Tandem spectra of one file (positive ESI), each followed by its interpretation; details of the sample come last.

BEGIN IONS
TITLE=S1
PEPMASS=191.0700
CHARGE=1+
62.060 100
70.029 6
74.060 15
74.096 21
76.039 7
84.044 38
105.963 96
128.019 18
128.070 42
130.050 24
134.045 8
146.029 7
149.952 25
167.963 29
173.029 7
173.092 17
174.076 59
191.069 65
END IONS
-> Best ion formula, uncertain: C11H11O3+. A better scan would help confirm this. Much of the strong signal is not assigned to this ion. Eluted at 0.2 min.

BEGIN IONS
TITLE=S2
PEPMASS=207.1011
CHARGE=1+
81.070 11 C6H9+ (loss of C6H6O3)
93.070 9 C7H9+ (loss of C5H6O3)
95.085 11 C7H11+ (loss of C5H4O3)
105.070 9 C8H9+ (loss of C4H6O3)
109.101 9 C8H13+ (loss of C4H2O3)
119.085 9 C9H11+ (loss of C3H4O3)
133.065 36 C9H9O+ (loss of C3H6O2)
133.101 10 C10H13+ (loss of C2H2O3)
135.044 100 C8H7O2+ (loss of C4H8O)
145.065 8 C10H9O+ (loss of C2H6O2)
147.080 9 C10H11O+ (loss of C2H4O2)
147.117 9
161.096 28 C11H13O+ (loss of CH2O2)
161.132 11
171.080 10 C12H11O+ (loss of 2 H2O)
189.091 14 C12H13O2+ (loss of H2O)
189.163 14
207.099 14 C12H15O3+ (precursor)
END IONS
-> Composition C12H15O3+; not identified further. A better scan would help confirm this. Estimated probability 0.97. Eluted at 0.1 min.

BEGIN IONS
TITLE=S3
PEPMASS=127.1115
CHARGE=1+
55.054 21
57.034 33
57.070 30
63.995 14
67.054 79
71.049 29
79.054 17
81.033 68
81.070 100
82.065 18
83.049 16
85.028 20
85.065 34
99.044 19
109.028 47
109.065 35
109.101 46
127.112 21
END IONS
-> Mass differences fit H2O to 109.101, C3H6 to 85.065, C2H6O to 81.070, C4H8 to 71.049. Low-mass fragments fit 109.101 C8H13+, 85.065 C5H9O+, 83.049 C5H7O+, 82.065 C5H8N+, 81.070 C6H9+, 71.049 C4H7O+, 67.054 C5H7+, 57.070 C4H9+, 57.034 C3H5O+, 55.054 C4H7+. Eluted at 0.1 min.

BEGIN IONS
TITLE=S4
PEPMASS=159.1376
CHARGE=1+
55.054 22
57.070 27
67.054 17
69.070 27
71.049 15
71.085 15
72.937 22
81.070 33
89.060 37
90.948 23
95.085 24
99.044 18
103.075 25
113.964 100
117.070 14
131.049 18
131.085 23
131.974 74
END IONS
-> C9H19O2+; most likely C9H18O2 as [M+H]+. No structure assigned. Eluted at 0.2 min.

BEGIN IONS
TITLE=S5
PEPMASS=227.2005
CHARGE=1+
55.054 37 C4H7+ (loss of C10H20O2)
57.070 43 C4H9+ (loss of C10H18O2)
69.070 80 C5H9+ (loss of C9H18O2)
71.085 29 C5H11+ (loss of C9H16O2)
81.070 35 C6H9+ (loss of C8H18O2)
83.085 69 C6H11+ (loss of C8H16O2)
93.070 29 C7H9+ (loss of C7H18O2)
95.085 50 C7H11+ (loss of C7H16O2)
97.101 51 C7H13+ (loss of C7H14O2)
109.101 31 C8H13+ (loss of C6H14O2)
113.963 100
121.101 33
128.034 34
131.974 80
135.117 34
167.070 42
191.179 27 C14H23+ (loss of 2 H2O)
209.116 39
END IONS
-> C14H27O2+; most likely C14H26O2 as [M+H]+. No structure assigned. Estimated probability 0.76. Eluted at 0.2 min.

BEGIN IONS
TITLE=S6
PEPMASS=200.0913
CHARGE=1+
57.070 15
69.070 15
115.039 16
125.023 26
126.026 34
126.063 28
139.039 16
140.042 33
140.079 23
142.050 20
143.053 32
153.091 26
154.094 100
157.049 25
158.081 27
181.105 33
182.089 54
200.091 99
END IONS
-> Composition C9H14NO4+; not identified further. May be an in-source fragment. Eluted at 0.1 min.

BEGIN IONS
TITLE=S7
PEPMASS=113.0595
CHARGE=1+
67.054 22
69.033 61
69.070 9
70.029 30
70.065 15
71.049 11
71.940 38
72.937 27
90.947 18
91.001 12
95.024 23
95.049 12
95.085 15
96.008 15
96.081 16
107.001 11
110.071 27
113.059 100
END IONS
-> Mass differences fit H2O to 95.049, C2H2O to 71.049, CO2 to 69.070, CH2O2 to 67.054. Low-mass fragments fit 95.049 C6H7O+, 71.049 C4H7O+, 70.029 C3H4NO+, 69.070 C5H9+, 69.033 C4H5O+, 67.054 C5H7+. Eluted at 0.2 min.

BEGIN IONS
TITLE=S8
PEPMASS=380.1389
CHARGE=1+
67.054 1 C5H7+
69.070 1
71.085 1
81.070 2 C6H9+
83.085 1
91.054 9 C7H7+ benzyl/tropylium
95.085 3
109.101 2
132.080 17 C9H10N+
146.024 1
249.066 1
307.122 1
321.101 1 C22H13N2O+ (loss of C2H5NO)
323.117 27 C22H15N2O+ (loss of C2H3NO)
324.120 3
339.113 3 C22H15N2O2+ (loss of C2H3N)
349.096 3 C23H13N2O2+ (loss of CH5N)
380.138 100 C24H18N3O2+ (precursor)
END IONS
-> Likely Benzomalvin B, CN1C(=O)c2ccccc2-n2c(nc3ccccc3c2=O)C1=Cc1ccccc1 (C24H17N3O2, [M+H]+). Likely class: Pyrimidodiazepines. Estimated probability 0.83. Eluted at 0.2 min.
Structure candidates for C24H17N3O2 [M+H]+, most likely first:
Benzomalvin B, CN1C(=O)c2ccccc2-n2c(nc3ccccc3c2=O)C1=Cc1ccccc1, p=83%
other, p=17%

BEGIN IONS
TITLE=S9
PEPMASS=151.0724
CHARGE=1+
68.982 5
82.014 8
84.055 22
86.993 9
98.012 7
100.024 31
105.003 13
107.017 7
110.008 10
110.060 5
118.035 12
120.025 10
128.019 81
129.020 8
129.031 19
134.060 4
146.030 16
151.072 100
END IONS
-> Low-mass fragments fit 110.060 C6H8NO+, 84.055 C3H6N3+. Eluted at 0.3 min.

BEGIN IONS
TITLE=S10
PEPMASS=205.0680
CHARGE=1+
60.081 5
72.081 3
84.044 1
85.028 27 C4H5O2+ (loss of C2H9NaO4)
86.032 2
86.096 1
130.050 1
145.049 5 C6H9O4+ (loss of H5NaO2)
146.972 3
205.068 100 C6H14NaO6+ (precursor)
END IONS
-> Likely Mannitol, OCC(O)C(O)C(O)C(O)CO or a close isomer (C6H14O6, [M+Na]+). Likely class: Organooxygen compounds. Estimated probability 0.87. Eluted at 0.3 min.
Structure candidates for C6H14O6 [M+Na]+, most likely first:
Mannitol, OCC(O)C(O)C(O)C(O)CO, p=87%
other, p=13%

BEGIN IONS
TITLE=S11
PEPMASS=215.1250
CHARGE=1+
72.081 7 C4H10N+ (loss of C3H5N5O2)
76.076 14 C3H10NO+ (loss of C4H5N5O)
116.070 12
116.107 26
139.072 100
151.072 83
153.088 7
171.098 4
172.096 12
183.098 15 C6H11N6O+ (loss of CH4O)
215.124 40 C7H15N6O2+ (precursor)
END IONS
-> Tentatively 2-N,4-N-bis(methoxymethyl)-1,3,5-triazine-2,4,6-triamine, COCNc1nc(N)nc(NCOC)n1 (C7H14N6O2, [M+H]+). Likely class: Triazines. Estimated probability 0.67. Eluted at 0.3 min.
Structure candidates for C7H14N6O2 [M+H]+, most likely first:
2-N,4-N-bis(methoxymethyl)-1,3,5-triazine-2,4,6-triamine, COCNc1nc(N)nc(NCOC)n1, p=67%
2-N,2-N-bis(methoxymethyl)-1,3,5-triazine-2,4,6-triamine, COCN(COC)c1nc(N)nc(N)n1, p=10%
other, p=23%

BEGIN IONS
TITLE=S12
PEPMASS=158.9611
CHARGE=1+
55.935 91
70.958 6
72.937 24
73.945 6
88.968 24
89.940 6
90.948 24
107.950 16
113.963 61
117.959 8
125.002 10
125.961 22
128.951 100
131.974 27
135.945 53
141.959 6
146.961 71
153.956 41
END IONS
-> Likely inorganic or metal-containing ion. Estimated probability 0.80. Eluted at 0.2 min.

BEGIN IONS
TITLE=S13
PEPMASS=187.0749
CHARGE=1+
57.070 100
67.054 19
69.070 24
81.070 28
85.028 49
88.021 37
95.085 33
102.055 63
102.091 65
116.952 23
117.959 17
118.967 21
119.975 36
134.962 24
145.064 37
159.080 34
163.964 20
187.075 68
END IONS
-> Best ion formula, uncertain: C12H11O2+. Eluted at 0.2 min.

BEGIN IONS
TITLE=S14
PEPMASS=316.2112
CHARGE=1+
84.081 3 C5H10N+
85.065 5 C5H9O+
102.091 6 C5H12NO+
115.039 3 C5H7O3+
116.107 6 C6H14NO+
118.086 22 C5H12NO2+ (loss of C11H18O3)
123.117 7 C9H15+ (loss of C7H15NO5)
159.065 14 C7H11O4+ (loss of C9H19NO)
172.952 2
176.091 20 C7H14NO4+ (loss of C9H16O)
214.962 5
216.123 72 C10H18NO4+ (loss of C6H12O)
217.126 4
316.211 100 C16H30NO5+ (precursor)
END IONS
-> Tentatively COC(=O)CCC(=O)OCCN1C(C)(C)CC(O)CC1(C)C (C16H29NO5, [M+H]+). Estimated probability 0.62. Eluted at 0.3 min.
Structure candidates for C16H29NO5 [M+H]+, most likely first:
COC(=O)CCC(=O)OCCN1C(C)(C)CC(O)CC1(C)C, p=62%
C=C(CC(=O)OC)OOCCN1C(C)(C)CC(O)CC1(C)C, p=6%
COC(=O)CCC(=O)OCCN1C(C)(C)CCC(O)C1(C)C, p=3%
other, p=29%

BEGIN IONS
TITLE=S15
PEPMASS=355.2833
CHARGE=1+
57.070 42 C4H9+
67.054 42 C5H7+
69.070 42 C5H9+
71.085 41 C5H11+
81.070 100 C6H9+
83.085 41 C6H11+
95.085 94 C7H11+
97.101 40 C7H13+
107.085 29 C8H11+
109.101 75 C8H13+
121.101 43
123.117 41 C9H15+
133.101 32 C10H13+
161.132 31 C12H17+ (loss of C9H22O4)
163.148 31 C12H19+ (loss of C9H20O4)
245.226 71 C18H29+ (loss of C3H10O4)
263.236 65 C18H31O+ (loss of C3H8O3)
337.273 35 C21H37O3+ (loss of H2O)
END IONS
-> C21H39O4+; most likely C21H38O4 as [M+H]+. No structure assigned. Estimated probability 0.96. Eluted at 0.2 min.

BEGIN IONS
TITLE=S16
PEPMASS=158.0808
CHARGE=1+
55.054 36 C4H7+ (loss of C3H5NO3)
57.070 17 C4H9+ (loss of C3H3NO3)
67.054 18 C5H7+ (loss of C2H5NO3)
69.070 100 C5H9+ (loss of C2H3NO3)
71.049 11 C4H7O+ (loss of C3H5NO2)
79.054 18 C6H7+ (loss of CH5NO3)
81.070 24 C6H9+ (loss of CH3NO3)
83.049 32 C5H7O+ (loss of C2H5NO2)
83.085 15 C6H11+ (loss of CHNO3)
90.018 17 C2H4NO3+ (loss of C5H8)
93.070 34
95.085 59
97.065 29 C6H9O+ (loss of CH3NO2)
97.101 26
121.101 19
125.002 12
139.112 28
158.081 18 C7H12NO3+ (precursor)
END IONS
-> C7H12NO3+; most likely C7H11NO3 as [M+H]+. No structure assigned. Estimated probability 0.86. Eluted at 0.2 min.

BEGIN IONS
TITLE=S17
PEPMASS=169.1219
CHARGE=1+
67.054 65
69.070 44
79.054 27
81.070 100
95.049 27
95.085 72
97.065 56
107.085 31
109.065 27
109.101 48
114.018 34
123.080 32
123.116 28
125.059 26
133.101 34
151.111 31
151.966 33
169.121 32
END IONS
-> Mass differences fit H2O to 151.111, 2 H2O to 133.101, C2H6O to 123.080, C2H4O2 to 109.101. Low-mass fragments fit 151.111 C10H15O+, 125.059 C7H9O2+, 123.116 C9H15+, 123.080 C8H11O+, 109.101 C8H13+, 109.065 C7H9O+, 107.085 C8H11+, 97.065 C6H9O+, 95.085 C7H11+, 95.049 C6H7O+, 81.070 C6H9+, 79.054 C6H7+, 69.070 C5H9+, 67.054 C5H7+. Eluted at 0.1 min.

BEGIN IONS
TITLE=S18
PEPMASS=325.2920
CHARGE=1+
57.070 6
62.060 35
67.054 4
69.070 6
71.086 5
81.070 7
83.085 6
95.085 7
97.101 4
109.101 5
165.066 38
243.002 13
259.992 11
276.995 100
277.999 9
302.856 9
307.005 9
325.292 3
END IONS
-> Composition C20H38NO2+; not identified further. The selected precursor is its M+1 isotope peak. Eluted at 0.2 min.

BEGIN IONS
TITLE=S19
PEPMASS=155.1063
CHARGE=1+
55.054 15 C4H7+ (loss of C5H8O2)
57.034 13 C3H5O+ (loss of C6H10O)
67.054 100 C5H7+ (loss of C4H8O2)
71.049 12 C4H7O+ (loss of C5H8O)
81.033 21 C5H5O+ (loss of C4H10O)
81.070 26 C6H9+ (loss of C3H6O2)
83.085 10 C6H11+ (loss of C3H4O2)
85.028 11 C4H5O2+ (loss of C5H10)
95.085 33 C7H11+ (loss of C2H4O2)
109.028 18
109.101 59 C8H13+ (loss of CH2O2)
113.963 18
127.039 10
128.107 14
131.974 12
137.023 9
137.096 11 C9H13O+ (loss of H2O)
155.106 15 C9H15O2+ (precursor)
END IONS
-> C9H15O2+; most likely C9H14O2 as [M+H]+. No structure assigned. Estimated probability 0.82. Eluted at 0.1 min.

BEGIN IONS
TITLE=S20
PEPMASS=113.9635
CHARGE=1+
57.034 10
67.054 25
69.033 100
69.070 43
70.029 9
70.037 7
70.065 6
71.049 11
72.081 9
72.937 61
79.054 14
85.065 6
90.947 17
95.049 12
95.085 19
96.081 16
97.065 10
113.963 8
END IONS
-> Probably not a sample metabolite as such: iron adduct ion, FeC2H4NO+. A better scan would help confirm this. Estimated probability 0.95. Eluted at 0.2 min.

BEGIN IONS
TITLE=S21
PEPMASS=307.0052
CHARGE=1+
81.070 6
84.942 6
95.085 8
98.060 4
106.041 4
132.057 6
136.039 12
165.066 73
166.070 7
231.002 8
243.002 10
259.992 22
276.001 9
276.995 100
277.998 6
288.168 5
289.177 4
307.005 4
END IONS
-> Tentative formulas, best first: C9H11N2O6S2+ (74% of fragment height). Mass differences fit CH2O to 276.995. Low-mass fragments fit 95.085 C7H11+, 81.070 C6H9+. Eluted at 0.2 min.

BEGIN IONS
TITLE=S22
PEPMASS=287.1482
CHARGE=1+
57.070 7 C4H9+
69.034 8 C4H5O+
71.085 5 C5H11+
81.070 6 C6H9+
93.070 6 C7H9+ (loss of C7H14O6)
109.101 5 C8H13+ (loss of C6H10O6)
113.060 100 C6H9O2+ (loss of C8H14O4)
133.101 8 C10H13+ (loss of C4H10O6)
135.116 6 C10H15+ (loss of C4H8O6)
139.006 5
139.039 9 C7H7O3+ (loss of C7H16O3)
165.054 67
174.962 11
205.085 6 C12H13O3+ (loss of C2H10O3)
209.132 5
231.101 11
232.109 11 C14H16O3+•
233.118 5
END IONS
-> Tentatively C=C(C)C(=O)OCCOCCOCCOC(=O)C(=C)C (C14H22O6, [M+H]+). Likely class: Carboxylic acids and derivatives. Estimated probability 0.65. Eluted at 0.2 min.
Structure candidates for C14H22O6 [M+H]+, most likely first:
C=C(C)C(=O)OCCOCCOCCOC(=O)C(=C)C, p=65%
other, p=35%

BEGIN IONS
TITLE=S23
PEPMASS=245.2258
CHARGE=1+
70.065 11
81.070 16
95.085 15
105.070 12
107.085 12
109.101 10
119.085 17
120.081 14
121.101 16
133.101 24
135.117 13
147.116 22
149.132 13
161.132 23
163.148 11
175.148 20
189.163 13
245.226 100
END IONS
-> Mass differences fit C4H8 to 189.163. Low-mass fragments fit 163.148 C12H19+, 161.132 C12H17+, 149.132 C11H17+, 147.116 C11H15+, 135.117 C10H15+, 133.101 C10H13+, 119.085 C9H11+, 109.101 C8H13+, 107.085 C8H11+, 105.070 C8H9+, 95.085 C7H11+, 81.070 C6H9+. Eluted at 0.1 min.

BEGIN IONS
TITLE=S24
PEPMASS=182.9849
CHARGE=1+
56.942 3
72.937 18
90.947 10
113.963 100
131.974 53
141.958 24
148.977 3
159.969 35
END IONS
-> Likely inorganic or metal-containing ion. Estimated probability 0.80. Eluted at 0.2 min.

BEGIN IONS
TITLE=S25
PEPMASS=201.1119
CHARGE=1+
57.070 37 C4H9+ (loss of C6H8O4)
79.054 30 C6H7+ (loss of C4H10O4)
81.070 25 C6H9+ (loss of C4H8O4)
93.070 29 C7H9+ (loss of C3H8O4)
95.085 26 C7H11+ (loss of C3H6O4)
97.065 22 C6H9O+ (loss of C4H8O3)
109.101 27 C8H13+ (loss of C2H4O4)
119.085 31 C9H11+ (loss of CH6O4)
121.101 22
137.096 32 C9H13O+ (loss of CH2O2 + H2O)
145.065 22
147.080 27 C10H11O+ (loss of 3 H2O)
155.096 30
158.081 56
165.091 100 C10H13O2+ (loss of 2 H2O)
173.059 30
183.103 58
201.112 39 C10H17O4+ (precursor)
END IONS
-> C10H17O4+; most likely C10H16O4 as [M+H]+. No structure assigned. Estimated probability 0.86. Eluted at 0.1 min.

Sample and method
Organism or sample type: Alternaria
Mass spectrometer: Q Exactive
Study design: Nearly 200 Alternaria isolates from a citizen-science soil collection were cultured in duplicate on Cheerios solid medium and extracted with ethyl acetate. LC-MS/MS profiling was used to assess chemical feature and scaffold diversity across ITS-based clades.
Extract: ethyl acetate
Material: fungal culture extract
Method: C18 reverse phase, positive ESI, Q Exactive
Time: 3 weeks
Study: Chemical and Genetic Fungal Diversity
Keywords: LCMS, ALTERNARIA
MassIVE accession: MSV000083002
